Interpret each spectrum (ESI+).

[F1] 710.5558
95.073:11 216.137:18[C14H18NO+] 244.138:25 254.243:12 262.145:17[C15H20NO3+] 272.254:13 276.269:100[C19H34N+] 277.271:20 277.292:12 290.142:17 291.139:9[C20H19O2+] 294.275:12 308.145:26 336.144:12[C17H22NO6+] 368.207:10[C19H30NO6+] 530.492:11[C35H64NO2+] 707.486:9 708.562:9
Interpretation: Ion formula probably C41H76NO8+. Class: Sphingolipids. Elutes at 8.8 min.

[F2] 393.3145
109.104:6 134.097:7 149.024:7 157.101:7[C12H13+] 173.096:6[C12H13O+] 197.131:10 209.132:4[C16H17+] 215.145:5[C15H19O+] 224.154:5 241.160:6[C17H21O+] 242.164:4 251.180:5[C19H23+] 253.161:16[C18H21O+] 267.176:5[C19H23O+] 268.181:100[C19H24O+•] 269.184:29 323.259:6 393.315:50[precursor]
Interpretation: Ion formula probably C28H41O+. The call may need more than this one scan. Elutes at 9.0 min.
Candidates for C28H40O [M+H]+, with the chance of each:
  Ergosta-4,6,8(14),22-tetraen-3-one, CC(C)C(C)C=CC(C)C1CCC2=C3C=CC4=CC(=O)CCC4(C)C3CCC21C: 18%
  not listed: 82%

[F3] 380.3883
199.965:2 298.310:100[C19H40NO+] 299.314:14 380.388:24[precursor]
Interpretation: Ion C25H50NO+, likely [M+H]+ of C25H49NO; structure open. Elutes at 9.1 min.

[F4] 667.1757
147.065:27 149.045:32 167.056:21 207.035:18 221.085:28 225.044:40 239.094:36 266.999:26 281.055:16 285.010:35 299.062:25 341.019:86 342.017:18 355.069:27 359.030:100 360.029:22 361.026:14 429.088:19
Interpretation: Reads as siloxane background ion. Elutes at 8.7 min.

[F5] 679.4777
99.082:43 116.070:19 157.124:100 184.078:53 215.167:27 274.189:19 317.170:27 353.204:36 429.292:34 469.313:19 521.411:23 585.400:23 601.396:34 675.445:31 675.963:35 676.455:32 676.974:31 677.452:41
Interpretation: Low-mass fragments fit 157.124 C9H17O2+, 116.070 C5H10NO2+. Elutes at 9.0 min.

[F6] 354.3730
102.093:2 130.126:1 158.156:3 172.167:1 270.279:3[C17H36NO+] 271.286:2 277.286:1 284.296:37[C18H38NO+] 285.298:5 286.306:1 354.373:100[precursor]
Interpretation: [M+H]+ of C23H47NO; a weak lead is amylamine-C18:0, CCCCCCCCCCCCCCCCCC(=O)NCCCCC or something close to it. This scan alone may not settle the call. Elutes at 8.7 min.

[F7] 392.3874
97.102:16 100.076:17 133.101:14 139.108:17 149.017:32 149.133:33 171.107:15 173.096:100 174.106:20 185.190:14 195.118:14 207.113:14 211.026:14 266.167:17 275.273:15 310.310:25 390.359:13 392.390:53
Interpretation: Ion formula probably C26H50NO+. This scan alone may not settle the call. Elutes at 8.9 min.

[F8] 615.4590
157.067:3 221.107:7 235.133:8[C14H19O3+] 303.232:5 317.211:5 320.240:5 333.201:3 335.218:29[C18H32NaO4+] 336.221:4 336.239:4 343.010:3 355.078:3 357.067:3 361.230:3 477.356:3 613.341:3 613.430:4 615.458:100[precursor]
Interpretation: Ion formula probably C36H64NaO6+. Elutes at 8.4 min.

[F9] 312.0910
102.092:3 119.081:4 123.015:3 124.071:4 126.104:4 143.126:3 156.143:3 165.975:13 166.985:33[C7H5NS2+•] 167.994:85[C7H6NS2+] 168.993:21 169.990:5 198.956:6 199.967:35[C7H6NS3+] 227.193:3 296.149:4 310.311:100 312.092:21[precursor]
Interpretation: Ion C15H22NS3+, likely [M+H]+ of C15H21NS3; structure open. Class: Benzothiazoles. Elutes at 8.2 min.
Candidates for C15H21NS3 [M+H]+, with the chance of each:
  2-(octyldisulfanyl)-1,3-benzothiazole, CCCCCCCCSSc1nc2ccccc2s1: 44%
  2-(2-ethylhexyldisulfanyl)-1,3-benzothiazole, CCCCC(CC)CSSc1nc2ccccc2s1: 7%
  not listed: 49%

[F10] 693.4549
125.094:1[C6H14NaO+] 171.103:2[C9H15O3+] 189.110:2 211.093:5[C9H16NaO4+] 212.094:1 227.129:3[C12H19O4+] 361.330:1[C21H45O4+] 415.238:1 437.214:11[C21H34NaO8+] 438.218:1 447.294:1 483.370:3 505.350:16 506.353:5 563.368:1 691.438:2 691.513:4 693.456:100[precursor]
Interpretation: Ion formula probably C37H66NaO10+. Elutes at 8.3 min.

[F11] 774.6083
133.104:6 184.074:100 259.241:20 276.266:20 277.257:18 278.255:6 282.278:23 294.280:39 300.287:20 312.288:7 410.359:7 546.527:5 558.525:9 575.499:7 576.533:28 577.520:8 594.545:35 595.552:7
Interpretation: Mass differences fit C6H12O6 to 594.545. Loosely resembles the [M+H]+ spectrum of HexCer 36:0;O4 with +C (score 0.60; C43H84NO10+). Elutes at 8.6 min.

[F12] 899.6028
219.174:93[C15H23O+] 220.180:11 681.441:4[C41H61O8+] 682.429:2 683.439:2 896.625:2 899.603:100[precursor]
Interpretation: Ion formula probably C56H83O9+. Elutes at 8.8 min.
Candidates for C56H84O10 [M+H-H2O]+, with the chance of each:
  CC(C)(C)c1cc(CCC(=O)OCC(CO)(COC(=O)CCc2cc(C(C)(C)C)c(O)c(C(C)(C)C)c2)COC(=O)CCc2cc(C(C)(C)C)c(O)c(C(C)(C)C)c2)cc(C(C)(C)C)c1O: 32%
  not listed: 68%

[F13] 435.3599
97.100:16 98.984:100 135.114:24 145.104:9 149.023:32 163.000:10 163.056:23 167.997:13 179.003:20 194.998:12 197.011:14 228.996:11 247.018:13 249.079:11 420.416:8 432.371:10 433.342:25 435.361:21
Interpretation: [M+H]+ of C24H51O4P; best candidate, uncertain: Tris(2-ethylhexyl)phosphate, CCCCC(CC)COP(=O)(OCC(CC)CCCC)OCC(CC)CCCC. Elutes at 9.0 min.

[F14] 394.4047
95.083:6 102.093:6 110.104:5 128.145:3 130.120:8 167.992:8 173.134:3 199.973:8 201.125:3 210.031:4 212.200:5[C13H26NO+] 294.316:3 295.172:3 310.303:6 312.287:5 312.325:100[C20H42NO+] 313.325:26 394.402:65[precursor]
Interpretation: Ion formula probably C26H52NO+. Elutes at 9.0 min.

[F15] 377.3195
107.085:23[C8H11+] 108.089:8 121.053:7 121.098:10 133.099:8 137.134:8[C10H17+] 142.077:16 144.092:9 146.105:7 155.086:15[C12H11+] 157.101:100[C12H13+] 159.116:64[C12H15+] 197.131:17 205.195:8[C15H25+] 211.173:7 237.166:13[C18H21+] 251.181:16[C19H23+] 377.321:81[precursor]
Interpretation: Ion formula probably C28H41+. Elutes at 8.1 min.
Candidates, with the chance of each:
  1alpha-hydroxyvitamin D2, C=C1C(=CC=C2CCCC3(C)C2CCC3C(C)C=CC(C)C(C)C)CC(O)CC1O as [M+H-2H2O]+: 13%
  Cc1cccc2c1CCC1(C)C2CC=C2C3CC(C)(C)CCC3(C)CCC21C as [M+H]+: 8%
  not listed: 79%

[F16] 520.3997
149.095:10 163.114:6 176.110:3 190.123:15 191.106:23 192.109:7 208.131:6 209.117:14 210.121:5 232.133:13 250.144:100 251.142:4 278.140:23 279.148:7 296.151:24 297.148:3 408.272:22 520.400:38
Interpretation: Formula candidates: C31H54NO5+ (79% of fragment height). Assuming C31H54NO5+: fragment formulas: 408.272 C23H38NO5+, 296.151 C15H22NO5+, 278.140 C15H20NO4+, 251.142 C18H19O+, 250.144 C14H20NO3+, 232.133 C14H18NO2+, 209.117 C12H17O3+, 191.106 C12H15O2+, 190.123 C12H16NO+, 149.095 C10H13O+. Elutes at 8.8 min.

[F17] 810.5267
95.087:4 107.086:3 116.070:13[C5H10NO2+] 121.102:3 137.131:3 161.133:4 175.149:3 184.073:2 245.224:4 263.237:8[C18H31O+] 335.261:4 337.266:2 378.302:3 597.488:100 598.491:35 599.496:9
Interpretation: Tentatively the lipid PS 38:5 (C44H76NO10P, [M+H]+). Elutes at 8.8 min.

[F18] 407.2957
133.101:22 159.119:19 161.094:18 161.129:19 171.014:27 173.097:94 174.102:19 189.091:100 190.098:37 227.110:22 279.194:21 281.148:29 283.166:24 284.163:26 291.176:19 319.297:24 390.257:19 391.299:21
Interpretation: Low-mass fragments fit 133.101 C10H13+. Elutes at 8.2 min.

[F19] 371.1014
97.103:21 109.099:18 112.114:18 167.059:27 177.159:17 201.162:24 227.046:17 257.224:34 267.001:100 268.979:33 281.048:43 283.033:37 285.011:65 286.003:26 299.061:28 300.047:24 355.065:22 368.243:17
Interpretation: No confident match or formula. Elutes at 8.3 min.

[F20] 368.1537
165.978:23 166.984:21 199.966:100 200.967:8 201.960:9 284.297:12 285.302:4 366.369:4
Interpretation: Ion formula probably C19H30NS3+. Some main peaks are unassigned, so the spectrum may be mixed. Elutes at 8.7 min.

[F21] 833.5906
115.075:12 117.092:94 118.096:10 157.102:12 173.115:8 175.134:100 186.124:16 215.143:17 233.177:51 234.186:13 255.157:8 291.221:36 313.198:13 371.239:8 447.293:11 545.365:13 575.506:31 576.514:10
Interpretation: Low-mass fragments fit 157.102 C12H13+, 117.092 C6H13O2+. Elutes at 9.0 min.

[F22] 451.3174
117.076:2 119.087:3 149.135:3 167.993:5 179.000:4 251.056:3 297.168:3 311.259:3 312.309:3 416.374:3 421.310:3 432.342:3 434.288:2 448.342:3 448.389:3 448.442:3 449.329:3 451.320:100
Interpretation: Ion formula C28H44NaO3+; adduct and structure open. Another ion of the same compound would help confirm this. Elutes at 8.2 min.

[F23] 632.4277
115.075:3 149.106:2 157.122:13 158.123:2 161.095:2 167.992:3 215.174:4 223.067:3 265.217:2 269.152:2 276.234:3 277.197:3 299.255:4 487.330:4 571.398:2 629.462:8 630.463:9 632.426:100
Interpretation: No confident match or formula. Elutes at 8.6 min.

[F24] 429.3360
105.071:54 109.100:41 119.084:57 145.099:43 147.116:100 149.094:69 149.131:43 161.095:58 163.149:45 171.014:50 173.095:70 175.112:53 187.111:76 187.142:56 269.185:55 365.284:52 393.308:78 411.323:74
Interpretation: Ion formula C28H45O3+; adduct and structure open. Some main peaks are unassigned, so the spectrum may be mixed. Elutes at 8.2 min.

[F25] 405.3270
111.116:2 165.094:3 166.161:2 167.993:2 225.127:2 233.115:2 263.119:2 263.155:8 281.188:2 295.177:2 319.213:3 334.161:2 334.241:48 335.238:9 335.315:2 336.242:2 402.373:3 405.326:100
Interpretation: Formula candidates: C28H41N2+ (31% of fragment height). Elutes at 9.0 min.

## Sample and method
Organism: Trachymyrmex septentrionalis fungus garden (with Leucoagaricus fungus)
Acquired on: maXis
Latitude and longitude as deposited: 33.08 N, 81.77 W
Method: UPLC C18 reversed phase, maXis Q-TOF, ESI positive
Material: fungus garden
Health: healthy
Setting: Georgia (colony collection site)
Extract: dichloromethane-methanol 2:1
Data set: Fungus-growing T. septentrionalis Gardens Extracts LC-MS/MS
Keywords: Trachymyrmex septentrionalis
